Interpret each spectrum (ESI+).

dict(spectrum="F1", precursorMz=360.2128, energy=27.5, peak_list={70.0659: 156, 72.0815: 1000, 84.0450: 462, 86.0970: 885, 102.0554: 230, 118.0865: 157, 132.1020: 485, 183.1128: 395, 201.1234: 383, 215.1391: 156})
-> Tentatively Glu-Val-Leu, CC(C)CC(NC(=O)C(NC(=O)C(N)CCC(=O)O)C(C)C)C(=O)O or a related isomer (C16H29N3O6, [M+H]+). Class: Polypeptides. Confidence 0.52.
Assigned peaks: 70.0659 C4H8N+; 72.0815 C4H10N+; 84.0450 C4H6NO+; 86.0970 C5H12N+; 102.0554 C4H8NO2+; 118.0865 C5H12NO2+; 132.1020 C6H14NO2+; 183.1128 C9H15N2O2+ (loss of C7H15NO4); 201.1234 C9H17N2O3+ (loss of C7H13NO3); 215.1391 C10H19N2O3+ (loss of C6H11NO3)
Structure candidates for C16H29N3O6 [M+H]+, most likely first: Glu-Val-Ile, CCC(C)C(NC(=O)C(NC(=O)C(N)CCC(=O)O)C(C)C)C(=O)O: 30%; Glu-Val-Leu, CC(C)CC(NC(=O)C(NC(=O)C(N)CCC(=O)O)C(C)C)C(=O)O: 10%; something else: 60%

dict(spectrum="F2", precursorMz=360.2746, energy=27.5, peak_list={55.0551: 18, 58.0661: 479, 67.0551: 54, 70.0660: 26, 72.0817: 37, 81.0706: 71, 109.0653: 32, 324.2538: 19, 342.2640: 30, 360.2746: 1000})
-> Ion C19H38NO5+, likely [M+H]+ of C19H37NO5; structure open. Confidence 0.85.
Assigned peaks: 58.0661 C3H8N+; 67.0551 C5H7+; 70.0660 C4H8N+; 72.0817 C4H10N+; 81.0706 C6H9+; 109.0653 C7H9O+; 342.2640 C19H36NO4+ (loss of H2O); 360.2746 C19H38NO5+ precursor

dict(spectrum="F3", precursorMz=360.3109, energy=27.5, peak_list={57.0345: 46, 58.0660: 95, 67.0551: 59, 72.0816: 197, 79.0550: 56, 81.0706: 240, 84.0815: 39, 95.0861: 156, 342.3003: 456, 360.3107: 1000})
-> Ion C20H42NO4+, likely [M+H]+ of C20H41NO4; structure open. Confidence 0.83.
Assigned peaks: 57.0345 C3H5O+; 58.0660 C3H8N+; 67.0551 C5H7+; 72.0816 C4H10N+; 79.0550 C6H7+; 81.0706 C6H9+; 84.0815 C5H10N+; 95.0861 C7H11+; 342.3003 C20H40NO3+ (loss of H2O); 360.3107 C20H42NO4+ precursor

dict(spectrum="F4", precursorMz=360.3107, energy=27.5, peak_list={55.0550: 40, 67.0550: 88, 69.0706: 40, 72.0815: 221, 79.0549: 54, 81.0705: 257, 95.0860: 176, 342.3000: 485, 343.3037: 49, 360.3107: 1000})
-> Ion C20H42NO4+, likely [M+H]+ of C20H41NO4; structure open. Confidence 0.83.
Assigned peaks: 55.0550 C4H7+; 67.0550 C5H7+; 69.0706 C5H9+; 72.0815 C4H10N+; 79.0549 C6H7+; 81.0705 C6H9+; 95.0860 C7H11+; 342.3000 C20H40NO3+ (loss of H2O); 360.3107 C20H42NO4+ precursor

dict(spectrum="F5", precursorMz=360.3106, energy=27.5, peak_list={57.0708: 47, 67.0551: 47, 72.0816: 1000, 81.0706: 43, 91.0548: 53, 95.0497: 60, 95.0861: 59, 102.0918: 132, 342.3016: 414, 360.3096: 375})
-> Ion C20H42NO4+, likely [M+H]+ of C20H41NO4; structure open. Confidence 0.84.
Assigned peaks: 57.0708 C4H9+; 67.0551 C5H7+; 72.0816 C4H10N+; 81.0706 C6H9+; 91.0548 C7H7+; 95.0497 C6H7O+; 95.0861 C7H11+; 102.0918 C5H12NO+; 342.3016 C20H40NO3+ (loss of H2O); 360.3096 C20H42NO4+ precursor

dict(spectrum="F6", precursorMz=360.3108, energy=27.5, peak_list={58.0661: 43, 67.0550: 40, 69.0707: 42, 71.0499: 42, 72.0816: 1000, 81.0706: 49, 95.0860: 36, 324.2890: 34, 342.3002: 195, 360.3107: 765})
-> Ion C20H42NO4+, likely [M+H]+ of C20H41NO4; structure open. Confidence 0.84.
Assigned peaks: 58.0661 C3H8N+; 67.0550 C5H7+; 69.0707 C5H9+; 71.0499 C4H7O+; 72.0816 C4H10N+; 81.0706 C6H9+; 342.3002 C20H40NO3+ (loss of H2O); 360.3107 C20H42NO4+ precursor

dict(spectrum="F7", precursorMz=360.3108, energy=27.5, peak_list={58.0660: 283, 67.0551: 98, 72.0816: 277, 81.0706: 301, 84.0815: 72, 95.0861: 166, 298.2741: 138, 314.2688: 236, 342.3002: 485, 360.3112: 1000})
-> Ion C20H42NO4+, likely [M+H]+ of C20H41NO4; structure open. Confidence 0.81.
Assigned peaks: 58.0660 C3H8N+; 67.0551 C5H7+; 72.0816 C4H10N+; 81.0706 C6H9+; 84.0815 C5H10N+; 95.0861 C7H11+; 298.2741 C18H36NO2+ (loss of C2H6O2); 314.2688 C18H36NO3+ (loss of C2H6O); 342.3002 C20H40NO3+ (loss of H2O); 360.3112 C20H42NO4+ precursor

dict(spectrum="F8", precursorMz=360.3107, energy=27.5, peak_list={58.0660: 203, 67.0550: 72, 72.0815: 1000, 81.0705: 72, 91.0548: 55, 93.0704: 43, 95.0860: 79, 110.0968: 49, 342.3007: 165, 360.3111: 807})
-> Ion C20H42NO4+, likely [M+H]+ of C20H41NO4; structure open. Confidence 0.84.
Assigned peaks: 58.0660 C3H8N+; 67.0550 C5H7+; 72.0815 C4H10N+; 81.0705 C6H9+; 91.0548 C7H7+; 93.0704 C7H9+; 95.0860 C7H11+; 110.0968 C7H12N+; 342.3007 C20H40NO3+ (loss of H2O); 360.3111 C20H42NO4+ precursor

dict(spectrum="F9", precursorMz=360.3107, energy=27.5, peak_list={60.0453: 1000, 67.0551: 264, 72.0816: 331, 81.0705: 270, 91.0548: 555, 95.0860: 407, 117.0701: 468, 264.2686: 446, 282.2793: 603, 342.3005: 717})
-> Probably Cer 20:0;O3, C20H41NO4, as [M+H]+. Confidence 0.76.
Assigned peaks: 60.0453 C2H6NO+; 67.0551 C5H7+; 72.0816 C4H10N+; 81.0705 C6H9+; 91.0548 C7H7+; 95.0860 C7H11+; 117.0701 C9H9+; 264.2686 C18H34N+ (loss of C2H8O4); 282.2793 C18H36NO+ (loss of C2H6O3); 342.3005 C20H40NO3+ (loss of H2O)

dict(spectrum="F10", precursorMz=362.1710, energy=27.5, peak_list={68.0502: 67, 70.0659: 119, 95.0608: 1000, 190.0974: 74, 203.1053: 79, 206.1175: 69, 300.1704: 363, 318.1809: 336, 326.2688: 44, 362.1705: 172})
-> Neutral losses: CO2 to 318.1809. Candidate ion formulas, none certain: C18H24N3O5+ 0.63. If right, neutral C18H23N3O5, [M+H]+. Assuming C18H24N3O5+: fragments: 318.1809 C17H24N3O3+, 300.1704 C17H22N3O2+, 206.1175 C12H16NO2+, 190.0974 C10H12N3O+, 95.0608 C5H7N2+, 70.0659 C4H8N+, 68.0502 C4H6N+. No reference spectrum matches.

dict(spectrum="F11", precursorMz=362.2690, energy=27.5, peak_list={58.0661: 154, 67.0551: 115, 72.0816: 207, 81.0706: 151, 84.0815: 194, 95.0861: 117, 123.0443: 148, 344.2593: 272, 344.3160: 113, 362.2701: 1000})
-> Ion C22H36NO3+, likely [M+H]+ of C22H35NO3; structure open. Confidence 0.78.
Assigned peaks: 58.0661 C3H8N+; 67.0551 C5H7+; 72.0816 C4H10N+; 81.0706 C6H9+; 84.0815 C5H10N+; 95.0861 C7H11+; 123.0443 C7H7O2+; 344.2593 C22H34NO2+ (loss of H2O); 362.2701 C22H36NO3+ precursor

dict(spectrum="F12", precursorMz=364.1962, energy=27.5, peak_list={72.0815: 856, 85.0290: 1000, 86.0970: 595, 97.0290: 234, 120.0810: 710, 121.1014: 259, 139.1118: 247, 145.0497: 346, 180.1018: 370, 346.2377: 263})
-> Best ion formula, uncertain: C16H30NO8+. Confidence 0.57.
Assigned peaks: 85.0290 C4H5O2+; 97.0290 C5H5O2+; 121.1014 C9H13+; 139.1118 C9H15O+; 145.0497 C6H9O4+; 180.1018 C10H14NO2+ (loss of C6H16O6)

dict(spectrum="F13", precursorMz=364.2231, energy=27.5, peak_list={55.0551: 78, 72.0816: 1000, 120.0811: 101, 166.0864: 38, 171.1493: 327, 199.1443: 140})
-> [M+H]+ of C19H29N3O4; probably Val-Val-Phe, CC(C)C(N)C(=O)NC(C(=O)NC(Cc1ccccc1)C(=O)O)C(C)C or a near isomer. Class: Polypeptides. Confidence 0.76.
Assigned peaks: 55.0551 C4H7+; 72.0816 C4H10N+; 120.0811 C8H10N+; 171.1493 C9H19N2O+ (loss of C10H11NO3); 199.1443 C10H19N2O2+ (loss of C9H11NO2)
Structure candidates for C19H29N3O4 [M+H]+, most likely first: Val-Val-Phe, CC(C)C(N)C(=O)NC(C(=O)NC(Cc1ccccc1)C(=O)O)C(C)C: 76%; something else: 24%

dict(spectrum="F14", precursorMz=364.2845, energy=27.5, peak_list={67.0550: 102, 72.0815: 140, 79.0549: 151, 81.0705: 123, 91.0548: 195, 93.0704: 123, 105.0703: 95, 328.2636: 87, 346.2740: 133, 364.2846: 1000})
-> Ion C22H38NO3+, likely [M+H]+ of C22H37NO3; structure open. Confidence 0.78.
Assigned peaks: 67.0550 C5H7+; 72.0815 C4H10N+; 79.0549 C6H7+; 81.0705 C6H9+; 91.0548 C7H7+; 93.0704 C7H9+; 105.0703 C8H9+; 328.2636 C22H34NO+ (loss of 2 H2O); 346.2740 C22H36NO2+ (loss of H2O); 364.2846 C22H38NO3+ precursor

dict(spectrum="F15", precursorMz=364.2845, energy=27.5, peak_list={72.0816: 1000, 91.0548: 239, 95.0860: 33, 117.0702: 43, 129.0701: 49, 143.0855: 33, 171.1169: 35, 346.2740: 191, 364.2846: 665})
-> Ion C22H38NO3+, likely [M+H]+ of C22H37NO3; structure open. Confidence 0.84.
Assigned peaks: 72.0816 C4H10N+; 91.0548 C7H7+; 117.0702 C9H9+; 129.0701 C10H9+; 346.2740 C22H36NO2+ (loss of H2O); 364.2846 C22H38NO3+ precursor

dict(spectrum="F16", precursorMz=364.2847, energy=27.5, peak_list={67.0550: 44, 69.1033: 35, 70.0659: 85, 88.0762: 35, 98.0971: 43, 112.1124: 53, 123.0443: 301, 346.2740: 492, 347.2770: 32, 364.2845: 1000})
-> Ion C22H38NO3+, likely [M+H]+ of C22H37NO3; structure open. Confidence 0.86.
Assigned peaks: 67.0550 C5H7+; 70.0659 C4H8N+; 88.0762 C4H10NO+; 98.0971 C6H12N+; 112.1124 C7H14N+; 123.0443 C7H7O2+; 346.2740 C22H36NO2+ (loss of H2O); 364.2845 C22H38NO3+ precursor

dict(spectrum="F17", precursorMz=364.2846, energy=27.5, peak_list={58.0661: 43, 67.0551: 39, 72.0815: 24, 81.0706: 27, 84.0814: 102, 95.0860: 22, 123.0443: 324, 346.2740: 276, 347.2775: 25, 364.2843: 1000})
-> Ion C22H38NO3+, likely [M+H]+ of C22H37NO3; structure open. Class: Phenols. Confidence 0.87.
Assigned peaks: 58.0661 C3H8N+; 67.0551 C5H7+; 72.0815 C4H10N+; 81.0706 C6H9+; 84.0814 C5H10N+; 95.0860 C7H11+; 123.0443 C7H7O2+; 346.2740 C22H36NO2+ (loss of H2O); 364.2843 C22H38NO3+ precursor

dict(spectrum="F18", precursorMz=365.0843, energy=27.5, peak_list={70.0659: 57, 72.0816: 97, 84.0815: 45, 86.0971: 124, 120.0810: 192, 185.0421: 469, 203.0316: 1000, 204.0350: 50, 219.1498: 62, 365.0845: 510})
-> Neutral losses: C6H10O5 to 203.0316. Small ions: 120.0810 C8H10N+, 86.0971 C5H12N+. Formula: undetermined. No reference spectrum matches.

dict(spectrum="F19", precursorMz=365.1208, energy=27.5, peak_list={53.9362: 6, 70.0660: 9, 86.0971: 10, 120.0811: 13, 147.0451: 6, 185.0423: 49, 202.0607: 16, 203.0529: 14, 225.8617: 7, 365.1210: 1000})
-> Small ions: 120.0811 C8H10N+, 86.0971 C5H12N+. Formula: undetermined. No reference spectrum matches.

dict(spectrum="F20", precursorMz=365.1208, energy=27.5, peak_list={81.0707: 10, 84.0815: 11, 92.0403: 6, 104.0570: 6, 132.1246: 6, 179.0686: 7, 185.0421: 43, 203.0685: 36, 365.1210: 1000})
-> Neutral losses: C6H10O5 to 203.0685. Formula: undetermined. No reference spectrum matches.

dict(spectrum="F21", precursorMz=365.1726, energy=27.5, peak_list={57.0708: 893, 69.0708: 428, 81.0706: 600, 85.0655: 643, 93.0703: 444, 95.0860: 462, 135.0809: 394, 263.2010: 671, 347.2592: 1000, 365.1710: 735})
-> Small ions: 135.0809 C9H11O+, 95.0860 C7H11+, 93.0703 C7H9+, 85.0655 C5H9O+, 81.0706 C6H9+. Formula: undetermined. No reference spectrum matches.

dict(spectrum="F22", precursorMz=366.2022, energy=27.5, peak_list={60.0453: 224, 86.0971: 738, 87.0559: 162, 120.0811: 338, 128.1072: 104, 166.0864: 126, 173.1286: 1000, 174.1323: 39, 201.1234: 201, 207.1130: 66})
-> Tentatively Ser-Leu-Phe, CC(C)CC(NC(=O)C(N)CO)C(=O)NC(Cc1ccccc1)C(=O)O or a related isomer (C18H27N3O5, [M+H]+). Class: Polypeptides. Confidence 0.53.
Assigned peaks: 60.0453 C2H6NO+; 86.0971 C5H12N+; 87.0559 C3H7N2O+; 120.0811 C8H10N+; 128.1072 C7H14NO+; 166.0864 C9H12NO2+; 173.1286 C8H17N2O2+ (loss of C10H11NO3); 201.1234 C9H17N2O3+ (loss of C9H11NO2); 207.1130 C11H15N2O2+ (loss of C7H13NO3)
Structure candidates for C18H27N3O5 [M+H]+, most likely first: Ser-Leu-Phe, CC(C)CC(NC(=O)C(N)CO)C(=O)NC(Cc1ccccc1)C(=O)O: 26%; Ser-Ile-Phe, CCC(C)C(NC(=O)C(N)CO)C(=O)NC(Cc1ccccc1)C(=O)O: 7%; something else: 67%

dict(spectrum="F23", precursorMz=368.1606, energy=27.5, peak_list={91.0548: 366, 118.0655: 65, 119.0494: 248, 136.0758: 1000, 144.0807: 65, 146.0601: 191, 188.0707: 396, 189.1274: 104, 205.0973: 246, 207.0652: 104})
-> [M+H]+ of C20H21N3O4; probably YW dipeptide, NC(Cc1ccc(O)cc1)C(=O)NC(Cc1c[nH]c2ccccc12)C(=O)O or a near isomer. Confidence 0.72.
Assigned peaks: 91.0548 C7H7+; 118.0655 C8H8N+; 119.0494 C8H7O+; 136.0758 C8H10NO+; 144.0807 C10H10N+; 146.0601 C9H8NO+; 188.0707 C11H10NO2+ (loss of C9H12N2O2); 189.1274 C13H17O+ (loss of C7H5N3O3); 205.0973 C11H13N2O2+ (loss of C9H9NO2); 207.0652 C11H11O4+ (loss of C9H11N3)
Structure candidates for C20H21N3O4 [M+H]+, most likely first: YW dipeptide, NC(Cc1ccc(O)cc1)C(=O)NC(Cc1c[nH]c2ccccc12)C(=O)O: 72%; something else: 28%

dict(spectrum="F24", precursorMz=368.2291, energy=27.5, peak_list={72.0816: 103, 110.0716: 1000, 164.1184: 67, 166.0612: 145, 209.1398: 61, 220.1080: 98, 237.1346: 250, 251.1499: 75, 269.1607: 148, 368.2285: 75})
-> Tentatively CC(C)CC(NC(=O)C(Cc1cnc[nH]1)NC(=O)C(N)C(C)C)C(=O)O or a related isomer (C17H29N5O4, [M+H]+). Confidence 0.52.
Assigned peaks: 72.0816 C4H10N+; 110.0716 C5H8N3+; 164.1184 C9H14N3+; 166.0612 C7H8N3O2+; 209.1398 C10H17N4O+ (loss of C7H13NO3); 220.1080 C11H14N3O2+ (loss of C6H16N2O2); 237.1346 C11H17N4O2+ (loss of C6H13NO2); 251.1499 C12H19N4O2+ (loss of C5H11NO2); 269.1607 C12H21N4O3+ (loss of C5H9NO); 368.2285 C17H30N5O4+ precursor
Structure candidates for C17H29N5O4 [M+H]+, most likely first: CCC(C)C(NC(=O)C(Cc1cnc[nH]1)NC(=O)C(N)C(C)C)C(=O)O: 12%; CC(C)CC(NC(=O)C(Cc1cnc[nH]1)NC(=O)C(N)C(C)C)C(=O)O: 12%; something else: 76%

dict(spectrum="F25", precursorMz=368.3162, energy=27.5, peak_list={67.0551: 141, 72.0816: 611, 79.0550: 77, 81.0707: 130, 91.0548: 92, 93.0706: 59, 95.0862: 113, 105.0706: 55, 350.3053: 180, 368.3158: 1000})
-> Ion C22H42NO3+, likely [M+H]+ of C22H41NO3; structure open. Confidence 0.83.
Assigned peaks: 67.0551 C5H7+; 72.0816 C4H10N+; 79.0550 C6H7+; 81.0707 C6H9+; 91.0548 C7H7+; 93.0706 C7H9+; 95.0862 C7H11+; 105.0706 C8H9+; 350.3053 C22H40NO2+ (loss of H2O); 368.3158 C22H42NO3+ precursor

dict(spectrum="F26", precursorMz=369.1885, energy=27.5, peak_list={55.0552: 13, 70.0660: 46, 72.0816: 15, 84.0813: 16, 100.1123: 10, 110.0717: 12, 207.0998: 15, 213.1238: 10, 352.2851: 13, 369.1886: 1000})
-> Small ions: 110.0717 C5H8N3+, 100.1123 C6H14N+, 84.0813 C5H10N+. Formula: undetermined. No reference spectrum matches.

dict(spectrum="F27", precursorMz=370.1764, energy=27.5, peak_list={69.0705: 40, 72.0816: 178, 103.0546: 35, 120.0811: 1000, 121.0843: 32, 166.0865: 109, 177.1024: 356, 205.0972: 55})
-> Tentatively Gly-Phe-Phe, NCC(=O)NC(Cc1ccccc1)C(=O)NC(Cc1ccccc1)C(=O)O or a related isomer (C20H23N3O4, [M+H]+). Class: Carboxylic acids and derivatives. Confidence 0.64.
Assigned peaks: 69.0705 C5H9+; 72.0816 C4H10N+; 120.0811 C8H10N+; 166.0865 C9H12NO2+; 177.1024 C10H13N2O+ (loss of C10H11NO3); 205.0972 C11H13N2O2+ (loss of C9H11NO2)
Structure candidates for C20H23N3O4 [M+H]+, most likely first: Gly-Phe-Phe, NCC(=O)NC(Cc1ccccc1)C(=O)NC(Cc1ccccc1)C(=O)O: 64%; Phe-Gly-Phe, NC(Cc1ccccc1)C(=O)NCC(=O)NC(Cc1ccccc1)C(=O)O: 5%; something else: 31%

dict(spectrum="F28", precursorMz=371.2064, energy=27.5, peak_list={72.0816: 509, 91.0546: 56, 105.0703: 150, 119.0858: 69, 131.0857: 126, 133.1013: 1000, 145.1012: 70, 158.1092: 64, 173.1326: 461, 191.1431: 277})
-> Ion C19H31O7+, likely [M+H]+ of C19H30O7; structure open. Confidence 0.81.
Assigned peaks: 91.0546 C7H7+; 105.0703 C8H9+; 119.0858 C9H11+; 131.0857 C10H11+; 133.1013 C10H13+; 145.1012 C11H13+; 173.1326 C13H17+ (loss of C6H14O7); 191.1431 C13H19O+ (loss of C6H12O6)

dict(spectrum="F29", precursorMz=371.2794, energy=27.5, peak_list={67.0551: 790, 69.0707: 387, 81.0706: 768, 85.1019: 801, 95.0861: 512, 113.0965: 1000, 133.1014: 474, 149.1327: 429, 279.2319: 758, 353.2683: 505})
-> Tentatively the lipid MG 18:2;O (C21H38O5, [M+H]+). Confidence 0.52.
Assigned peaks: 67.0551 C5H7+; 69.0707 C5H9+; 81.0706 C6H9+; 85.1019 C6H13+; 95.0861 C7H11+; 113.0965 C7H13O+; 133.1014 C10H13+; 149.1327 C11H17+; 279.2319 C18H31O2+ (loss of C3H8O3); 353.2683 C21H37O4+ (loss of H2O)

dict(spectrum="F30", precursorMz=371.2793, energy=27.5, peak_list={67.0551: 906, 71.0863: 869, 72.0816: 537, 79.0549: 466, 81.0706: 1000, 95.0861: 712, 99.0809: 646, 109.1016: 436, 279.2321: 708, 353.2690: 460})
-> Ion C21H39O5+, likely [M+H]+ of C21H38O5; structure open. Confidence 0.70.
Assigned peaks: 67.0551 C5H7+; 71.0863 C5H11+; 79.0549 C6H7+; 81.0706 C6H9+; 95.0861 C7H11+; 99.0809 C6H11O+; 109.1016 C8H13+; 279.2321 C18H31O2+ (loss of C3H8O3); 353.2690 C21H37O4+ (loss of H2O)

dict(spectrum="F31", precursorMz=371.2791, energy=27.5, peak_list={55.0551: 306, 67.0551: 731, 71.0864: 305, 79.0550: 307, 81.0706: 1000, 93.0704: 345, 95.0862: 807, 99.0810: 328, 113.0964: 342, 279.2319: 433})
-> Ion C21H39O5+, likely [M+H]+ of C21H38O5; structure open. Confidence 0.72.
Assigned peaks: 55.0551 C4H7+; 67.0551 C5H7+; 71.0864 C5H11+; 79.0550 C6H7+; 81.0706 C6H9+; 93.0704 C7H9+; 95.0862 C7H11+; 99.0810 C6H11O+; 113.0964 C7H13O+; 279.2319 C18H31O2+ (loss of C3H8O3)

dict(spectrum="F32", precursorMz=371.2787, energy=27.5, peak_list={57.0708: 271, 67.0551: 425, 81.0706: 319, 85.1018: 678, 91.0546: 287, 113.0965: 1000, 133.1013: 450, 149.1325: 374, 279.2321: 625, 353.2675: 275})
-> Tentatively the lipid MG 18:2;O (C21H38O5, [M+H]+). Confidence 0.52.
Assigned peaks: 57.0708 C4H9+; 67.0551 C5H7+; 81.0706 C6H9+; 85.1018 C6H13+; 91.0546 C7H7+; 113.0965 C7H13O+; 133.1013 C10H13+; 149.1325 C11H17+; 279.2321 C18H31O2+ (loss of C3H8O3)

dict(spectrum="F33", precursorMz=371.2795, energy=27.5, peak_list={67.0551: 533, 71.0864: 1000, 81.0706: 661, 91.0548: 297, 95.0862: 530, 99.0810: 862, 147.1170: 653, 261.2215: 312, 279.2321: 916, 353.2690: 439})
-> Ion C21H39O5+, likely [M+H]+ of C21H38O5; structure open. Confidence 0.71.
Assigned peaks: 67.0551 C5H7+; 71.0864 C5H11+; 81.0706 C6H9+; 91.0548 C7H7+; 95.0862 C7H11+; 99.0810 C6H11O+; 147.1170 C11H15+; 261.2215 C18H29O+ (loss of C3H10O4); 279.2321 C18H31O2+ (loss of C3H8O3); 353.2690 C21H37O4+ (loss of H2O)

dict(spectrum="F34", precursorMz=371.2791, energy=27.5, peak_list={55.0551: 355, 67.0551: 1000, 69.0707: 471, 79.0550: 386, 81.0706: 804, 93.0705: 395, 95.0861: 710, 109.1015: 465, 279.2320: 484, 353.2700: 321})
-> Ion C21H39O5+, likely [M+H]+ of C21H38O5; structure open. Confidence 0.70.
Assigned peaks: 55.0551 C4H7+; 67.0551 C5H7+; 69.0707 C5H9+; 79.0550 C6H7+; 81.0706 C6H9+; 93.0705 C7H9+; 95.0861 C7H11+; 109.1015 C8H13+; 279.2320 C18H31O2+ (loss of C3H8O3); 353.2700 C21H37O4+ (loss of H2O)
